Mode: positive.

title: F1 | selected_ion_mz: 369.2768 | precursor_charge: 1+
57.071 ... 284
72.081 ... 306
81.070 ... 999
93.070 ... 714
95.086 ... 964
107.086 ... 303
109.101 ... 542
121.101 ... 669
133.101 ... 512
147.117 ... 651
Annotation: Small ions: 147.117 C11H15+, 109.101 C8H13+, 107.086 C8H11+, 95.086 C7H11+, 93.070 C7H9+, 81.070 C6H9+. No confident formula. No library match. Retention 6.9 min.

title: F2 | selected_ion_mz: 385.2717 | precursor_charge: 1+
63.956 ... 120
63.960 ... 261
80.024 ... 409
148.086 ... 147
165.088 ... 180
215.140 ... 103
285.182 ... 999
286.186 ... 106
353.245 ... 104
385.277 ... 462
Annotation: No confident formula. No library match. Retention 6.9 min.

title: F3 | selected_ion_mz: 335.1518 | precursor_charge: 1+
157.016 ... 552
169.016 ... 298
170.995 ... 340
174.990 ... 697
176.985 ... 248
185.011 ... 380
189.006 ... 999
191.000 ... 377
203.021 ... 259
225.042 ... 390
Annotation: Likely nickel adduct ion: NiC16H27N3O+. Estimated probability 0.84. Retention 6.9 min.

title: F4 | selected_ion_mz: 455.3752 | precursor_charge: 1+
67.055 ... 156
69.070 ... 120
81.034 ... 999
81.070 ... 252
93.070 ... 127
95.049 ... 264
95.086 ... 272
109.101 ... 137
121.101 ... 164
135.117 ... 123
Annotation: Small ions: 109.101 C8H13+, 95.086 C7H11+, 95.049 C6H7O+, 93.070 C7H9+, 81.070 C6H9+, 81.034 C5H5O+, 69.070 C5H9+, 67.055 C5H7+. No confident formula. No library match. Retention 6.9 min.

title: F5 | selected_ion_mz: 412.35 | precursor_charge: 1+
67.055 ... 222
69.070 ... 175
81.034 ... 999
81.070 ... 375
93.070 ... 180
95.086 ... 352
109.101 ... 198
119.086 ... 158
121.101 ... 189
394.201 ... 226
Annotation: Small ions: 119.086 C9H11+, 109.101 C8H13+, 95.086 C7H11+, 93.070 C7H9+, 81.070 C6H9+, 81.034 C5H5O+, 69.070 C5H9+, 67.055 C5H7+. No confident formula. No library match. Retention 6.9 min.

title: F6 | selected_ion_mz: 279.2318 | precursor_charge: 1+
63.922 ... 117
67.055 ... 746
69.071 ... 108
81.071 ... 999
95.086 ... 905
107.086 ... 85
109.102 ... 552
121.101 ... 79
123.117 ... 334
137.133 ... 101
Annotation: Small ions: 137.133 C10H17+, 123.117 C9H15+, 109.102 C8H13+, 107.086 C8H11+, 95.086 C7H11+, 81.071 C6H9+. No confident formula. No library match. Retention 6.9 min.

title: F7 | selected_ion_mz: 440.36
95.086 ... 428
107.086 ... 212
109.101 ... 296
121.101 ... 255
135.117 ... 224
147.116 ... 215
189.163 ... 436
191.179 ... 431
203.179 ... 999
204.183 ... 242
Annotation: Tentative composition C30H47O2+. Likely class: Prenol lipids. The selected precursor is its M+1 isotope peak. Estimated probability 0.90. Retention 7.0 min.

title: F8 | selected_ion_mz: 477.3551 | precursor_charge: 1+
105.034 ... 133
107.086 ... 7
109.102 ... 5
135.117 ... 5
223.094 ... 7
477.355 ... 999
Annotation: Small ions: 107.086 C8H11+. No confident formula. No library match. Retention 7.0 min.

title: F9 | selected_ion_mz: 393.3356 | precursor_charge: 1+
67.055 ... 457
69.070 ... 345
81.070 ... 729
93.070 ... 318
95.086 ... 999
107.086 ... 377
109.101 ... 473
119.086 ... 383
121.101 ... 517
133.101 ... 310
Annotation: Small ions: 119.086 C9H11+, 109.101 C8H13+, 107.086 C8H11+, 95.086 C7H11+, 93.070 C7H9+, 81.070 C6H9+, 69.070 C5H9+, 67.055 C5H7+. No confident formula. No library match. Retention 7.0 min.

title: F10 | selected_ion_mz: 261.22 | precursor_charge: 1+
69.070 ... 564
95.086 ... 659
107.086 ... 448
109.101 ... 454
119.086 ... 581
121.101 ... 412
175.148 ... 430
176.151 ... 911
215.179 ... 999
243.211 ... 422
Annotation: Small ions: 119.086 C9H11+, 109.101 C8H13+, 107.086 C8H11+, 95.086 C7H11+, 69.070 C5H9+. No confident formula. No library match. Retention 7.0 min.

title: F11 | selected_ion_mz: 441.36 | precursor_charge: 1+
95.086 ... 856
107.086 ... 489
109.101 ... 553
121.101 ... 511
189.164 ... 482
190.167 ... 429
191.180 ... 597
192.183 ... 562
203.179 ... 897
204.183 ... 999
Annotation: Small ions: 109.101 C8H13+, 107.086 C8H11+, 95.086 C7H11+. No confident formula. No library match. Retention 7.0 min.

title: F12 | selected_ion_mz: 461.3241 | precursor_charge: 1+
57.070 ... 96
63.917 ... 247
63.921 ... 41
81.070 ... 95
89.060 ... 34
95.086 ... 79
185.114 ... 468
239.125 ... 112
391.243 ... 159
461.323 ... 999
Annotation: Small ions: 95.086 C7H11+, 89.060 C4H9O2+, 81.070 C6H9+, 57.070 C4H9+. No confident formula. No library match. Retention 7.0 min.

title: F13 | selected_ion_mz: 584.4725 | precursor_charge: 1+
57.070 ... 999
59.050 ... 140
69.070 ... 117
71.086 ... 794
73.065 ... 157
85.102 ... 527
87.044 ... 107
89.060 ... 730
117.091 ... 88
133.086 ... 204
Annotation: Small ions: 117.091 C6H13O2+, 89.060 C4H9O2+, 87.044 C4H7O2+, 85.102 C6H13+, 73.065 C4H9O+, 71.086 C5H11+, 69.070 C5H9+, 59.050 C3H7O+, 57.070 C4H9+. Commonly read as 89.060 (polyethylene glycol unit), though other structures fit. No confident formula. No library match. Retention 7.1 min.

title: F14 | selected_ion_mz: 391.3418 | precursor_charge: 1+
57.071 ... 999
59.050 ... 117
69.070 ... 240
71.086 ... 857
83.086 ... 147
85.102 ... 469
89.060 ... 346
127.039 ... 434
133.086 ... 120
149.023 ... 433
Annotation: Small ions: 127.039 C6H7O3+, 89.060 C4H9O2+, 85.102 C6H13+, 83.086 C6H11+, 71.086 C5H11+, 69.070 C5H9+, 59.050 C3H7O+, 57.071 C4H9+. Commonly read as 89.060 (polyethylene glycol unit), though other structures fit. No confident formula. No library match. Retention 7.1 min.

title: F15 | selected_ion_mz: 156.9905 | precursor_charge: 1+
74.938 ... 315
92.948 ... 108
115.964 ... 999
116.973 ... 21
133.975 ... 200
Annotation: Likely inorganic or metal-containing ion. Estimated probability 0.80. Retention 7.1 min.

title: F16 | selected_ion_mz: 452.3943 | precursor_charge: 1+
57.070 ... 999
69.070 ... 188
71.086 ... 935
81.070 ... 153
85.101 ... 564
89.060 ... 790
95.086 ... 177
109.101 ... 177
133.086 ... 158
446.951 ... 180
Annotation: Small ions: 109.101 C8H13+, 95.086 C7H11+, 89.060 C4H9O2+, 85.101 C6H13+, 81.070 C6H9+, 71.086 C5H11+, 69.070 C5H9+, 57.070 C4H9+. Commonly read as 89.060 (polyethylene glycol unit), though other structures fit. No confident formula. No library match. Retention 7.1 min.

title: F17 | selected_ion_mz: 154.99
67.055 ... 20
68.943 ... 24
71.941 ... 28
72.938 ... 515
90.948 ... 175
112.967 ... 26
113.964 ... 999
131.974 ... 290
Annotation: Likely inorganic or metal-containing ion. Estimated probability 0.80. Retention 7.1 min.

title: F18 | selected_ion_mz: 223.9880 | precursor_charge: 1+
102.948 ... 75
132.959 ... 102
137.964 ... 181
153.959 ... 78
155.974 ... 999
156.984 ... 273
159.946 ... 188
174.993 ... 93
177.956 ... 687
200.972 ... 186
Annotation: Likely inorganic or metal-containing ion. Estimated probability 0.80. Retention 7.1 min.

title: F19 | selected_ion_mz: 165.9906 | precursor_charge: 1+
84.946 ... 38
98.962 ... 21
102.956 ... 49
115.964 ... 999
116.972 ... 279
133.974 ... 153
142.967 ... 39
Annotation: Likely inorganic or metal-containing ion. Estimated probability 0.80. Retention 7.1 min.

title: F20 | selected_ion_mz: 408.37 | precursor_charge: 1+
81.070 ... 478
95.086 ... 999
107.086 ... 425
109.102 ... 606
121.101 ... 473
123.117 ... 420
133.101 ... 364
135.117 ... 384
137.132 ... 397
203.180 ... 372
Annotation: Tentative composition C30H47+. The selected precursor is its M+1 isotope peak. Estimated probability 0.73. Retention 7.1 min.

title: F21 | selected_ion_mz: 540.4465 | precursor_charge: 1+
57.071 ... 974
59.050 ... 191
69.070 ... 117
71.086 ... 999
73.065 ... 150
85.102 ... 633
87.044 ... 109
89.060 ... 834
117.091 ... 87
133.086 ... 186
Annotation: Small ions: 117.091 C6H13O2+, 89.060 C4H9O2+, 87.044 C4H7O2+, 85.102 C6H13+, 73.065 C4H9O+, 71.086 C5H11+, 69.070 C5H9+, 59.050 C3H7O+, 57.071 C4H9+. Commonly read as 89.060 (polyethylene glycol unit), though other structures fit. No confident formula. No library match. Retention 7.1 min.

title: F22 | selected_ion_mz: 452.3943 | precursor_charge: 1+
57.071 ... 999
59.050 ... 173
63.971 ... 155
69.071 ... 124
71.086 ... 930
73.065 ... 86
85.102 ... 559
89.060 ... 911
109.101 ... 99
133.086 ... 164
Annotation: Small ions: 109.101 C8H13+, 89.060 C4H9O2+, 85.102 C6H13+, 73.065 C4H9O+, 71.086 C5H11+, 69.071 C5H9+, 59.050 C3H7O+, 57.071 C4H9+. Commonly read as 89.060 (polyethylene glycol unit), though other structures fit. No confident formula. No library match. Retention 7.1 min.

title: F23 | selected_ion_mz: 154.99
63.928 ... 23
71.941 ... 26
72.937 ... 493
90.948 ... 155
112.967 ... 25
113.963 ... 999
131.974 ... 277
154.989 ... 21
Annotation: Likely inorganic or metal-containing ion. Estimated probability 0.80. Retention 7.2 min.

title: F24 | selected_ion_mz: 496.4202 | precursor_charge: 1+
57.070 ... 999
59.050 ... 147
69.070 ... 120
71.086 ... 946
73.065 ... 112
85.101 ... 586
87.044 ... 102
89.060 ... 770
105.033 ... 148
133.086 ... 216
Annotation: Small ions: 89.060 C4H9O2+, 87.044 C4H7O2+, 85.101 C6H13+, 73.065 C4H9O+, 71.086 C5H11+, 69.070 C5H9+, 59.050 C3H7O+, 57.070 C4H9+. Commonly read as 89.060 (polyethylene glycol unit), though other structures fit. No confident formula. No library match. Retention 7.2 min.

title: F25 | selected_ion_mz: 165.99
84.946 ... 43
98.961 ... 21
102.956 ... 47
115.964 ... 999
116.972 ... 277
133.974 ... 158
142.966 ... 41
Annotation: Likely inorganic or metal-containing ion. Estimated probability 0.80. Retention 7.2 min.

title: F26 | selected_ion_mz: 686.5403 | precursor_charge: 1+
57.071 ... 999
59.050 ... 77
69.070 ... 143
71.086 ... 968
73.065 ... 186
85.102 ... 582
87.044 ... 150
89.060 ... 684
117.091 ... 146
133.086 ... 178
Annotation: Small ions: 117.091 C6H13O2+, 89.060 C4H9O2+, 87.044 C4H7O2+, 85.102 C6H13+, 73.065 C4H9O+, 71.086 C5H11+, 69.070 C5H9+, 59.050 C3H7O+, 57.071 C4H9+. Commonly read as 89.060 (polyethylene glycol unit), though other structures fit. No confident formula. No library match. Retention 7.2 min.

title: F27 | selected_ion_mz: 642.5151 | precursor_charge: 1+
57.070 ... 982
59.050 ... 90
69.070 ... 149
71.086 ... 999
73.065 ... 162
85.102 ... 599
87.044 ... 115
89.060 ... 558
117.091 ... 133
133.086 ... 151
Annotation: Small ions: 117.091 C6H13O2+, 89.060 C4H9O2+, 87.044 C4H7O2+, 85.102 C6H13+, 73.065 C4H9O+, 71.086 C5H11+, 69.070 C5H9+, 59.050 C3H7O+, 57.070 C4H9+. Commonly read as 89.060 (polyethylene glycol unit), though other structures fit. No confident formula. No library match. Retention 7.2 min.

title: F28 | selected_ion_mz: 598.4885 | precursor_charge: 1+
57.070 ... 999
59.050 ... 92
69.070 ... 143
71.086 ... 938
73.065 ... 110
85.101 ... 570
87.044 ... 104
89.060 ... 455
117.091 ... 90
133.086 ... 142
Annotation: Small ions: 117.091 C6H13O2+, 89.060 C4H9O2+, 87.044 C4H7O2+, 85.101 C6H13+, 73.065 C4H9O+, 71.086 C5H11+, 69.070 C5H9+, 59.050 C3H7O+, 57.070 C4H9+. Commonly read as 89.060 (polyethylene glycol unit), though other structures fit. No confident formula. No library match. Retention 7.2 min.

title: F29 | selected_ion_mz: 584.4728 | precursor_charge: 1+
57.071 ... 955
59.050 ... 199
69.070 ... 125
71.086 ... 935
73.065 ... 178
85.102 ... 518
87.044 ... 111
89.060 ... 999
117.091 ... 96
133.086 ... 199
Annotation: Small ions: 117.091 C6H13O2+, 89.060 C4H9O2+, 87.044 C4H7O2+, 85.102 C6H13+, 73.065 C4H9O+, 71.086 C5H11+, 69.070 C5H9+, 59.050 C3H7O+, 57.071 C4H9+. Commonly read as 89.060 (polyethylene glycol unit), though other structures fit. No confident formula. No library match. Retention 7.2 min.

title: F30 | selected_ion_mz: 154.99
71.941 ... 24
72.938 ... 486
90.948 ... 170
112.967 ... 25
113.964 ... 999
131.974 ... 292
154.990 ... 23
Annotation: Likely inorganic or metal-containing ion. Estimated probability 0.80. Retention 7.2 min.

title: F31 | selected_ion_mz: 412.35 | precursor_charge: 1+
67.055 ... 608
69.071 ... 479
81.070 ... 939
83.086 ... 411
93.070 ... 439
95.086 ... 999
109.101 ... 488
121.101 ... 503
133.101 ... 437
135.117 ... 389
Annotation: The ion is C25H47O4+. The selected precursor is its M+1 isotope peak. Estimated probability 0.97. Retention 7.2 min.

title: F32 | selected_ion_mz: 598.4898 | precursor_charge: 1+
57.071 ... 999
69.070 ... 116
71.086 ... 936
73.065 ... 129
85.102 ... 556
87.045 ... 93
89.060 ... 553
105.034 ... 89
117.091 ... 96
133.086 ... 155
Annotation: Small ions: 117.091 C6H13O2+, 89.060 C4H9O2+, 87.045 C4H7O2+, 85.102 C6H13+, 73.065 C4H9O+, 71.086 C5H11+, 69.070 C5H9+. Commonly read as 89.060 (polyethylene glycol unit), though other structures fit. No confident formula. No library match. Retention 7.2 min.

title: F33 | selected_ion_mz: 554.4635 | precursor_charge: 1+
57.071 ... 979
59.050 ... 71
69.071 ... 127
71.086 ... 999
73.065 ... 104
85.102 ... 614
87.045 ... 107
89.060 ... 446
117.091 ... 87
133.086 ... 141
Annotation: Small ions: 117.091 C6H13O2+, 89.060 C4H9O2+, 87.045 C4H7O2+, 85.102 C6H13+, 73.065 C4H9O+, 71.086 C5H11+. Commonly read as 89.060 (polyethylene glycol unit), though other structures fit. No confident formula. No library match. Retention 7.3 min.

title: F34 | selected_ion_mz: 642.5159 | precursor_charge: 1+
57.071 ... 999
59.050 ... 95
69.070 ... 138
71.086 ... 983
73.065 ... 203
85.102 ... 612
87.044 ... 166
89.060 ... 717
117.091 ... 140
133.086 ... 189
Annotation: Small ions: 117.091 C6H13O2+, 89.060 C4H9O2+, 87.044 C4H7O2+, 85.102 C6H13+, 73.065 C4H9O+, 71.086 C5H11+, 69.070 C5H9+, 59.050 C3H7O+. Commonly read as 89.060 (polyethylene glycol unit), though other structures fit. No confident formula. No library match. Retention 7.3 min.

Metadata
Source: Euphorbiaceae
Mass spectrometer: Q-Exactive Plus
Preparation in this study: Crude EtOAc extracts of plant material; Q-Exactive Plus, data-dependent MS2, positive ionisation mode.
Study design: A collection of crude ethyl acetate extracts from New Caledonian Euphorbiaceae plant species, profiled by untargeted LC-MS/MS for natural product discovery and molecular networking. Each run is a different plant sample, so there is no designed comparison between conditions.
Setting: New Caledonia
Method: Q-Exactive Plus, ddMS2, positive mode
Material: plant crude extract
Extract: ethyl acetate
Title: New Caledonian Euphorbiaceae part1
Repository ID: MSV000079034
